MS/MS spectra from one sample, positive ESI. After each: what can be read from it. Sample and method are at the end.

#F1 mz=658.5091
**major** 131.0816, 133.0860 [C6H13O3+], 177.1123 [C8H17O4+], 381.3111
**minor** 114.0549, 131.0707 [C6H11O3+], 134.0891, 221.1382 [C10H21O5+], 382.3152, 399.3220, 459.2799 [C20H43O11+]
Ion formula probably C33H72NO11+. This scan alone may not settle the call. Confidence 0.73. tR 8.0 min.
Chance of each structure for C33H68O11 [M+NH4]+: CCCCCCCCCCCC(C)OCCOCCOCCOCCOCCOCCOCCOCCOCCOCCO (0.10) | C13-Alcohol-10-ethoxylate, CCCCCCCCCCCCCOCCOCCOCCOCCOCCOCCOCCOCCOCCOCCO (0.06) | something else (0.84)

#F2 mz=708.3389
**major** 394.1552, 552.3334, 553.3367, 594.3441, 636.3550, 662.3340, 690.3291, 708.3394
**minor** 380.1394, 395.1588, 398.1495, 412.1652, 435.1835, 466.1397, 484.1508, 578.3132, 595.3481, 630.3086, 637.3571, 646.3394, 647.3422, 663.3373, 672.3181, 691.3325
Mass differences fit H2O to 690.3291, 2 H2O to 672.3181, CH2O2 to 662.3340. tR 7.4 min.

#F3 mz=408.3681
**major** 133.0860, 195.1228 [C8H19O5+], 408.3630
**minor** 101.0597 [C5H9O2+], 109.0648, 109.1012, 111.0805 [C7H11O+], 113.0597 [C6H9O2+], 115.0753, 123.0804 [C8H11O+], 134.0891, 137.0961, 151.0969 [C6H15O4+], 177.1121, 196.1257, 237.1098
Tentatively 2-[2-[2-(2-tetradecoxyethoxy)ethoxy]ethoxy]ethanol, CCCCCCCCCCCCCCOCCOCCOCCOCCO or a related isomer (C22H46O5, [M+NH4]+). Confidence 0.69. tR 7.8 min.
Chance of each structure for C22H46O5 [M+NH4]+: 2-[2-[2-(2-tetradecoxyethoxy)ethoxy]ethoxy]ethanol, CCCCCCCCCCCCCCOCCOCCOCCOCCO (0.69) | something else (0.31)

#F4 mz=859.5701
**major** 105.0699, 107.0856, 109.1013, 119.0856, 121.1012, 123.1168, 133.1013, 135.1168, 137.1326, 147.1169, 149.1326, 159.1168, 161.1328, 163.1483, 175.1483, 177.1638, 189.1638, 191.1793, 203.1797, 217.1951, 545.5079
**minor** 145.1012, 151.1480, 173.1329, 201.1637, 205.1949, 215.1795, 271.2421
Fragments with one fitting formula: 173.1329 C13H17+, 163.1483 C12H19+, 161.1328 C12H17+, 159.1168 C12H15+, 151.1480 C11H19+, 149.1326 C11H17+, 147.1169 C11H15+, 145.1012 C11H13+, 137.1326 C10H17+, 135.1168 C10H15+, 133.1013 C10H13+, 123.1168 C9H15+, 121.1012 C9H13+, 119.0856 C9H11+, 109.1013 C8H13+, 107.0856 C8H11+, 105.0699 C8H9+. tR 7.7 min.

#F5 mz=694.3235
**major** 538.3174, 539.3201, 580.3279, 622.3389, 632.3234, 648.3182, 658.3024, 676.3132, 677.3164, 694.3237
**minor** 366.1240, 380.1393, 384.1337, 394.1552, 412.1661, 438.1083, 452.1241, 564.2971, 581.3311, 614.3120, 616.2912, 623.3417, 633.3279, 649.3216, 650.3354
Tentative formulas, best first: C38H47F2N3O5P+ (score 0.48, explains 97%). Mass differences fit H2O to 676.3132, 2 H2O to 658.3024, CH2O2 to 648.3182. tR 7.3 min.

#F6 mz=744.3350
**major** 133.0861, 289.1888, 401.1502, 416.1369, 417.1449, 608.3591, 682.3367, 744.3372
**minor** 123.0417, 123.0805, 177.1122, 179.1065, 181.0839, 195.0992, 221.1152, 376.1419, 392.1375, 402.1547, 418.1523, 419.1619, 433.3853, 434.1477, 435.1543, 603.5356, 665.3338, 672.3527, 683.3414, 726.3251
Tentative formulas, best first: C40H51NNaO11+ (score 0.15, explains 91%). Mass differences fit H2O to 726.3251. Fragments with one fitting formula: 133.0861 C6H13O3+, 123.0805 C8H11O+. tR 7.7 min.

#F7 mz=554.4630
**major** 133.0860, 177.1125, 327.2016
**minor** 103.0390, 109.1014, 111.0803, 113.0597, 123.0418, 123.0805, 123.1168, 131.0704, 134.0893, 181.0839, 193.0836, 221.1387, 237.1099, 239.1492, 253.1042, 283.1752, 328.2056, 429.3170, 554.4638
Fragments with one fitting formula: 133.0860 C6H13O3+, 123.0805 C8H11O+. tR 8.0 min.

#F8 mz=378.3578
**major** 133.0860, 151.0966 [C6H15O4+], 195.1228
**minor** 101.0598, 107.0703 [C4H11O3+], 107.0854, 109.1012 [C8H13+], 111.0804 [C7H11O+], 111.1169, 113.0596 [C6H9O2+], 115.0754, 121.1011 [C9H13+], 123.0804 [C8H11O+], 123.1169 [C9H15+], 134.0892, 135.1168 [C10H15+], 149.1326 [C11H17+], 151.1479, 152.0998, 196.1261, 303.3046, 314.9446, 321.3147, 337.1261, 337.1620, 337.2558, 338.3419
Tentatively 2-[2-(2-pentadecoxyethoxy)ethoxy]ethanol, CCCCCCCCCCCCCCCOCCOCCOCCO or a related isomer (C21H44O4, [M+NH4]+). Confidence 0.54. tR 8.1 min.
Chance of each structure for C21H44O4 [M+NH4]+: 2-[2-(2-pentadecoxyethoxy)ethoxy]ethanol, CCCCCCCCCCCCCCCOCCOCCOCCO (0.54) | something else (0.46)

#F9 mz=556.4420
**major** 133.0860 [C6H13O3+], 177.1122 [C8H17O4+], 371.2278 [C16H35O9+]
**minor** 131.0703, 221.1386, 283.1755 [C12H27O7+], 327.2016 [C14H31O8+]
Tentatively Octaethylene glycol monododecyl ether, CCCCCCCCCCCCOCCOCCOCCOCCOCCOCCOCCOCCO or a related isomer (C28H58O9, [M+NH4]+). Likely class: Organooxygen compounds. Confidence 0.68. tR 7.8 min.
Chance of each structure for C28H58O9 [M+NH4]+: Octaethylene glycol monododecyl ether, CCCCCCCCCCCCOCCOCCOCCOCCOCCOCCOCCOCCO (0.68) | something else (0.32)

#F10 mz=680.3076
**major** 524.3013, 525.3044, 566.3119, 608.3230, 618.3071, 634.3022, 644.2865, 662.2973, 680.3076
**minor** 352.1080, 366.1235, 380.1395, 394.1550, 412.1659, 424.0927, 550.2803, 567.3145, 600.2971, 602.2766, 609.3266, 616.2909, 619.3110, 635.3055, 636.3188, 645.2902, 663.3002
Tentative formulas, best first: C37H45F2N3O5P+ (score 0.47, explains 95%). Mass differences fit H2O to 662.2973, 2 H2O to 644.2865, CH2O2 to 634.3022. tR 7.0 min.

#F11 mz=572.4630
**major** 118.1227 [C6H16NO+], 123.0418 [C5H5N3O+•], 153.1274 [C10H17O+], 169.1336 [C9H17N2O+], 212.1648 [C12H22NO2+], 240.1597 [C13H22NO3+], 321.2541, 339.2651 [C19H35N2O3+], 491.3846 [C29H51N2O4+ loss of C2H11NO2], 492.3886
**minor** 100.1123 [C6H14N+], 109.0648 [C7H9O+], 109.1012 [C8H13+], 119.1262, 123.0805 [C8H11O+], 123.1170 [C9H15+], 125.0964 [C8H13O+], 137.0572, 181.0835, 183.0634, 187.1437 [C9H19N2O2+], 195.0999, 197.0788, 237.1096, 241.1630, 255.1201, 267.1215, 322.2577
Ion formula probably C31H62N3O6+. Confidence 0.75. tR 8.2 min.

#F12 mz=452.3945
**major** 133.0860, 177.1121, 239.1490 [C10H23O6+]
**minor** 101.0599 [C5H9O2+], 107.0857, 109.0650 [C7H9O+], 109.1012 [C8H13+], 111.0804 [C7H11O+], 113.0599 [C6H9O2+], 115.0755 [C6H11O2+], 123.0415, 123.0803 [C8H11O+], 131.0703, 134.0893, 151.0966 [C6H15O4+], 195.1226 [C8H19O5+], 209.0786, 240.1523, 323.1470, 371.1633
C24H54NO6+; most likely C24H50O6 as [M+NH4]+. No structure assigned. Confidence 0.75. tR 7.8 min.
Chance of each structure for C24H50O6 [M+NH4]+: CCCCCCCCCCCCCCOCCOCCOCCOCCOCCO (0.30) | CCCCCCCCCCCCC(C)OCCOCCOCCOCCOCCO (in silico) (0.05) | something else (0.65)

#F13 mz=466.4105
**major** 133.0860, 177.1123, 184.0999, 239.1491 [C10H23O6+]
**minor** 101.0594, 109.0650, 109.1013 [C8H13+], 113.0597 [C6H9O2+], 115.0754 [C6H11O2+], 123.0415, 123.0805 [C8H11O+], 131.0703, 151.0964 [C6H15O4+], 183.0918, 195.1225 [C8H19O5+], 223.0942, 237.1096, 240.1525, 385.1789
Ion formula probably C25H56NO6+. Confidence 0.57. tR 8.1 min.
Chance of each structure for C25H52O6 [M+NH4]+: CCCCCCCCCCCCCCCOCCOCCOCCOCCOCCO (0.22) | CCCCCCCCCCCCCC(C)OCCOCCOCCOCCOCCO (in silico) (0.03) | something else (0.75)

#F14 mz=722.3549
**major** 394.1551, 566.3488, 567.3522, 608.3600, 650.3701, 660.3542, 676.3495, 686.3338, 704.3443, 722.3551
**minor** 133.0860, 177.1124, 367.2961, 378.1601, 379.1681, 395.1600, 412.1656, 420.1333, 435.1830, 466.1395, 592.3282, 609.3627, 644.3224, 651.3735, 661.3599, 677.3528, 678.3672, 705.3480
Mass differences fit H2O to 704.3443, 2 H2O to 686.3338, CH2O2 to 676.3495. Fragments with one fitting formula: 133.0860 C6H13O3+. tR 7.7 min.

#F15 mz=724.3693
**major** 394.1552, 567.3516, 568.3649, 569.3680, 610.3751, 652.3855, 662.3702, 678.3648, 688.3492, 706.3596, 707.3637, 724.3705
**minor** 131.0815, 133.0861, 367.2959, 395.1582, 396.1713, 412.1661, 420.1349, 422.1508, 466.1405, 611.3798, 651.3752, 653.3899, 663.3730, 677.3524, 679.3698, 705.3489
Mass differences fit H2O to 706.3596, 2 H2O to 688.3492, CH2O2 to 678.3648. Fragments with one fitting formula: 133.0861 C6H13O3+, 131.0815 C5H11N2O2+. tR 7.6 min.

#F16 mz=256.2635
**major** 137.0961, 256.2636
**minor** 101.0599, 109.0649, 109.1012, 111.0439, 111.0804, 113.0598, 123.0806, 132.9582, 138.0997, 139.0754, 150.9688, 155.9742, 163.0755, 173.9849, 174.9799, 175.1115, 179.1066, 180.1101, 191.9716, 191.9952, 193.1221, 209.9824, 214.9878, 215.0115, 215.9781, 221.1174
Ion formula probably C16H34NO+. This spectrum alone may not be enough to confirm it. tR 8.2 min.

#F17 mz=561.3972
**major** 561.3977 [C28H58NaO9+ precursor]
**minor** 101.0599 [C5H9O2+], 109.0649 [C7H9O+], 109.1011 [C8H13+], 111.0804 [C7H11O+], 113.0596 [C6H9O2+], 117.0909 [C6H13O2+], 123.0416, 123.0805 [C8H11O+], 123.1169 [C9H15+], 125.0960 [C8H13O+], 133.0860 [C6H13O3+], 134.0894, 137.0961 [C9H13O+], 139.0755 [C8H11O2+], 144.0769, 165.0911 [C10H13O2+], 166.0902, 177.1123 [C8H17O4+], 179.1067 [C11H15O2+], 188.1033, 209.0785, 209.1171 [C12H17O3+], 221.1381 [C10H21O5+], 265.1651 [C12H25O6+], 277.2169 [C18H29O2+], 289.1627 [C12H26NaO6+], 403.2334
C28H58NaO9+; most likely C28H58O9 as [M+Na]+. No structure assigned. Confidence 0.77. tR 7.8 min.
Chance of each structure for C28H58O9 [M+Na]+: Octaethylene glycol monododecyl ether, CCCCCCCCCCCCOCCOCCOCCOCCOCCOCCOCCOCCO (0.50) | something else (0.50)

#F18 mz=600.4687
**major** 133.0860 [C6H13O3+], 177.1123 [C8H17O4+]
**minor** 131.0703, 134.0893, 221.1388 [C10H21O5+], 371.2279, 415.2539 [C18H39O10+]
[M+NH4]+ of C30H62O10; probably Polidocanol, CCCCCCCCCCCCOCCOCCOCCOCCOCCOCCOCCOCCOCCO or a near isomer. Confidence 0.76. tR 7.8 min.
Chance of each structure for C30H62O10 [M+NH4]+: Polidocanol, CCCCCCCCCCCCOCCOCCOCCOCCOCCOCCOCCOCCOCCO (0.76) | something else (0.24)

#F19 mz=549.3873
**major** 379.2567 [C19H36N2NaO4+], 549.3872 [C29H54N2NaO6+ precursor]
**minor** 361.2461, 380.2602, 432.2723, 519.3769, 531.3767 [C29H52N2NaO5+ loss of H2O]
Ion formula probably C29H54N2NaO6+. Confidence 0.62. tR 8.2 min.

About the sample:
Organism or sample type: Variovorax sp. BK460
Acquired on: Q Exactive
Run details: strain: Variovorax sp. BK460; material: culture supernatant; extract: methanol-water (1:1); method: C18 reverse phase, positive mode, Q Exactive; medium: R2A
Study: Populus trees 153 microbial isolates
